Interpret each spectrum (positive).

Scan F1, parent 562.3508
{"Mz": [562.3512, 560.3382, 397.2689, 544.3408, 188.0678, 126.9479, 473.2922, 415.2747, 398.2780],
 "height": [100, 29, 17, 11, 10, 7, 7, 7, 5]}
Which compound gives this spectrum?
Composition C33H49NNaO5+; not identified further. A better scan would help confirm this. RT 6.7 min.

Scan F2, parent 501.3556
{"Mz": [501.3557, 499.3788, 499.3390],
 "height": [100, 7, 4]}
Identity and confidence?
Best ion formula, uncertain: C29H50NaO5+. A better scan would help confirm this. RT 7.0 min.

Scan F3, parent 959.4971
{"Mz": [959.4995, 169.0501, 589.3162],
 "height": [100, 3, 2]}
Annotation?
Composition C49H76NaO17+; not identified further. This ion alone may not settle the call. RT 6.9 min.

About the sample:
Species: Acinonyx jubatus
MS platform: maXis
Run details: method: C18 positive ESI maXis; treatment: diet change to new meat diet; time: DAY 5; health: healthy; material: feces
Data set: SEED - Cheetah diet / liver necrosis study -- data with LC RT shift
